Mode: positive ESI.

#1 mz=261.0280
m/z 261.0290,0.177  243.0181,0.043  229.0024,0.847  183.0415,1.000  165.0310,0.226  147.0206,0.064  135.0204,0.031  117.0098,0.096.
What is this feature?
Reads as metal adduct ion. (p = 0.72). tR 147 s.

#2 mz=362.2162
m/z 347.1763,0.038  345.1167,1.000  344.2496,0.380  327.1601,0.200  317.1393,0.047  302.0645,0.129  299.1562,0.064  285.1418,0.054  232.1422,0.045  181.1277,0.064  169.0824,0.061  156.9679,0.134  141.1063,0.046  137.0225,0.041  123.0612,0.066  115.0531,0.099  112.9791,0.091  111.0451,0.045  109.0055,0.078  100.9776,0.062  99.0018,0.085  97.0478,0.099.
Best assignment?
Ion formula C17H32NO7+; adduct and structure open. This scan alone may not settle the call. Much of the strong signal is not assigned to this ion. tR 84 s.

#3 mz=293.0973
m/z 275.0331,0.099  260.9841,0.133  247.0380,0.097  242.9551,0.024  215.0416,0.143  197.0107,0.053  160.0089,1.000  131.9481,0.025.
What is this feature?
[M+H]+ of C10H16N2O8, probably EDTA, O=C(O)CN(CCN(CC(=O)O)CC(=O)O)CC(=O)O. This scan alone may not settle the call. (p = 0.88). tR 132 s.
Candidates for C10H16N2O8 [M+H]+, with the chance of each: 0.88 EDTA, O=C(O)CN(CCN(CC(=O)O)CC(=O)O)CC(=O)O | 0.12 other
Peak assignments: m/z 215.0416 C8H9NO6+• | m/z 160.0089 CH6NO8+

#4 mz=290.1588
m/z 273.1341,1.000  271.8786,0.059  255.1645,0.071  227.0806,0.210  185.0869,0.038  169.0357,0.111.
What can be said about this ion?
Ion formula C13H24NO6+; adduct and structure open. This scan alone may not settle the call. tR 38 s.

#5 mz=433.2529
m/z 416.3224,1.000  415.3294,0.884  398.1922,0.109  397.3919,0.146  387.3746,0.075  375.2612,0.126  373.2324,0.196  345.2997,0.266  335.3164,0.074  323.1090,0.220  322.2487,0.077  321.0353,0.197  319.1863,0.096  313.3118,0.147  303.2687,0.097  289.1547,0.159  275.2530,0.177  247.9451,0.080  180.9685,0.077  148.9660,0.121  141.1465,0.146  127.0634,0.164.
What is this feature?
Mass differences fit C2H4O2 to 373.2324. tR 57 s.

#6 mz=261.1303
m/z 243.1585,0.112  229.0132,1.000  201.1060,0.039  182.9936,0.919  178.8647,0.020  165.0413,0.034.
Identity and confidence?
Ion formula C10H22NaO6+; adduct and structure open. Another ion of the same compound would help confirm this. Much of the strong signal is not assigned to this ion. tR 157 s.

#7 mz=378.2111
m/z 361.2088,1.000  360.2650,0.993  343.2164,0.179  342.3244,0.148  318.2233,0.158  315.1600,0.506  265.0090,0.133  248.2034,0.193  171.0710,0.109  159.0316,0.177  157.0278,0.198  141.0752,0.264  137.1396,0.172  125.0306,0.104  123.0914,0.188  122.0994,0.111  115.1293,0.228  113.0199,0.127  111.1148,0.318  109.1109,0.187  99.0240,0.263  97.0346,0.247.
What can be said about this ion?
By mass alone: 123.0914 C7H11N2+. tR 59 s.

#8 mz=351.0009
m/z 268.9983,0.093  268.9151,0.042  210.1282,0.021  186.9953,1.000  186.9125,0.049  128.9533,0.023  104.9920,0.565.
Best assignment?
Probably not a sample metabolite as such: salt cluster ion, C8H12O8Na5+. (p = 0.97). tR 158 s.

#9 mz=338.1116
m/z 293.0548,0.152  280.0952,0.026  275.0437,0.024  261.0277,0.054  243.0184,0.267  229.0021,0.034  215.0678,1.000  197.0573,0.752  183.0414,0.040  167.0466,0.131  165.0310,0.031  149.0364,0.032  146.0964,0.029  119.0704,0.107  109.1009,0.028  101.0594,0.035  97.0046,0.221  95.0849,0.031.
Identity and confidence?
Formula candidates: C14H22NNaO5P+ 0.33. Mass differences fit C2H7N to 293.0548. By mass alone: 119.0704 C5H11O3+. tR 144 s.

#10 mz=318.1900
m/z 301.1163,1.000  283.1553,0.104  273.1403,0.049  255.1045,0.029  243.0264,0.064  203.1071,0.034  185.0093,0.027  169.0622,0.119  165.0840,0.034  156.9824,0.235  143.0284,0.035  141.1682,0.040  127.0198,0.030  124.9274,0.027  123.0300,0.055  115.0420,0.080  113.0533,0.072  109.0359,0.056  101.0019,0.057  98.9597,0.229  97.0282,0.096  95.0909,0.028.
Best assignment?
Ion formula C15H28NO6+; adduct and structure open. This scan alone may not settle the call. Much of the strong signal is not assigned to this ion. tR 104 s.

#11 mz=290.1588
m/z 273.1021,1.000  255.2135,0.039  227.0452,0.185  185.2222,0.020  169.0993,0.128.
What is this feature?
Ion formula C13H24NO6+; adduct and structure open. This scan alone may not settle the call. Much of the strong signal is not assigned to this ion. tR 113 s.

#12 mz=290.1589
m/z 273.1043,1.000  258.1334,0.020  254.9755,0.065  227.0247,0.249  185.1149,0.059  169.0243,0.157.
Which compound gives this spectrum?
Ion formula C13H24NO6+; adduct and structure open. This scan alone may not settle the call. Much of the strong signal is not assigned to this ion. tR 62 s.

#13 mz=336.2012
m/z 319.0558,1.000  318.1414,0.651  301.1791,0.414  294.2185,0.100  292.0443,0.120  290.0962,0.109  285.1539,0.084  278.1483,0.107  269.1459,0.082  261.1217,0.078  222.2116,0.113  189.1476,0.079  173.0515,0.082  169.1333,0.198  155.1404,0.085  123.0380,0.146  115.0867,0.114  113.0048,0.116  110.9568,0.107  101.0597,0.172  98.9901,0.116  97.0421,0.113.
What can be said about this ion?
By mass alone: 169.1333 C9H17N2O+, 115.0867 C5H11N2O+, 101.0597 C5H9O2+. tR 126 s.

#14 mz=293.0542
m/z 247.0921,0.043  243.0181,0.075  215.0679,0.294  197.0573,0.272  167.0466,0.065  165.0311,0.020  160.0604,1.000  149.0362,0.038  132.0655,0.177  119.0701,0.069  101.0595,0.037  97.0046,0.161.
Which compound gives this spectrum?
Reads as inorganic or metal-containing ion. This scan alone may not settle the call. (p = 0.78). tR 140 s.

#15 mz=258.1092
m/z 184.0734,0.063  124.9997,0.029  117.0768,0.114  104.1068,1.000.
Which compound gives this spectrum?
Formula candidates: C8H21NO6P+ 0.70; C10H21KNO4+ 0.13. If C8H21NO6P+: main product ions: 184.0734 C5H15NO4P+, 104.1068 C5H14NO+. tR 143 s.

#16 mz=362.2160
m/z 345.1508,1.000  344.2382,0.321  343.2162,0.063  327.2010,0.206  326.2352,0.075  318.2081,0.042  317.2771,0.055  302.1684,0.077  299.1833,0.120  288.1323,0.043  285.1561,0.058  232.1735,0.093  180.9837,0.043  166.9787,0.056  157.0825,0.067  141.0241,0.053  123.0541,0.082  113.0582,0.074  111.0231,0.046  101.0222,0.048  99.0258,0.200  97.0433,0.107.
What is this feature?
Ion formula C17H32NO7+; adduct and structure open. This scan alone may not settle the call. Much of the strong signal is not assigned to this ion. tR 24 s.

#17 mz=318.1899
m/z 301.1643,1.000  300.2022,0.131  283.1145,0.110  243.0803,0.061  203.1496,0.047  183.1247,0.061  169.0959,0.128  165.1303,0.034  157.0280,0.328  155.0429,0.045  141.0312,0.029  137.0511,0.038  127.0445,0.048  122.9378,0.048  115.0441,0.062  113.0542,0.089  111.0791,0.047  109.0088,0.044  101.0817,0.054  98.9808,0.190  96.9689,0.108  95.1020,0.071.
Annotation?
Best ion formula, uncertain: C15H28NO6+. (p = 0.80). tR 16 s.
Peak assignments: m/z 301.1643 C15H25O6+ loss of NH3

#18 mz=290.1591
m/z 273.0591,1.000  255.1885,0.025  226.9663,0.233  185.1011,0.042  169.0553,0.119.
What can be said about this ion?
Ion formula C13H24NO6+; adduct and structure open. This scan alone may not settle the call. Much of the strong signal is not assigned to this ion. tR 13 s.

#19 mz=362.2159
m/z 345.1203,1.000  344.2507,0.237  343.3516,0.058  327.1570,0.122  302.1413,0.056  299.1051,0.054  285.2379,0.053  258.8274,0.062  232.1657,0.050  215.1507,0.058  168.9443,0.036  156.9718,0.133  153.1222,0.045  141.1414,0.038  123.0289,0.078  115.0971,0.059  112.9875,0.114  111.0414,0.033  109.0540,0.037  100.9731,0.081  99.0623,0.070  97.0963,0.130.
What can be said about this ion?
Ion formula C17H32NO7+; adduct and structure open. This scan alone may not settle the call. Much of the strong signal is not assigned to this ion. tR 125 s.

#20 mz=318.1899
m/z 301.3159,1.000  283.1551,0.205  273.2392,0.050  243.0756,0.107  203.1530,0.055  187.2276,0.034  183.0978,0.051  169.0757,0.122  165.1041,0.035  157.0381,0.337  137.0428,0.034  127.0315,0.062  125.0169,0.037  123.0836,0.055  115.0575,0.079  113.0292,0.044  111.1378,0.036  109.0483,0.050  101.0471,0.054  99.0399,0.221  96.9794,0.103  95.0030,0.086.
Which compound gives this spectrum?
Ion formula C15H28NO6+; adduct and structure open. This scan alone may not settle the call. Much of the strong signal is not assigned to this ion. tR 55 s.

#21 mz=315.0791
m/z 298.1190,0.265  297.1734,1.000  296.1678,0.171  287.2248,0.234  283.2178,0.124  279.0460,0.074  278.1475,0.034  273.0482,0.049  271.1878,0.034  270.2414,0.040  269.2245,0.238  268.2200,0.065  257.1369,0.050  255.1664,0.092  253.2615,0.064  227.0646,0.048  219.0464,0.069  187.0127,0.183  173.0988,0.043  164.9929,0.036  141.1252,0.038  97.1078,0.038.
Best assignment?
Best ion formula, uncertain: C10H16N2NaO8+. Another ion of the same compound would help confirm this. Much of the strong signal is not assigned to this ion. tR 140 s.

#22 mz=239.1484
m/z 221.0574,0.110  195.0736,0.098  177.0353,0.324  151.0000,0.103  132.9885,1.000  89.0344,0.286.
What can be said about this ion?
Ion formula C10H23O6+; adduct and structure open. This scan alone may not settle the call. Much of the strong signal is not assigned to this ion. tR 144 s.

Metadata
Organism or sample type: Homo sapiens
Acquired on: LTQ Velos ETD
Study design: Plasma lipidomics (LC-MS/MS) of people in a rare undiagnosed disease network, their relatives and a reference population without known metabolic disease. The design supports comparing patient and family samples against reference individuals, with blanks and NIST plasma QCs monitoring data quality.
Method: LC-MS/MS lipidomics positive mode
Material: blood plasma
Clinical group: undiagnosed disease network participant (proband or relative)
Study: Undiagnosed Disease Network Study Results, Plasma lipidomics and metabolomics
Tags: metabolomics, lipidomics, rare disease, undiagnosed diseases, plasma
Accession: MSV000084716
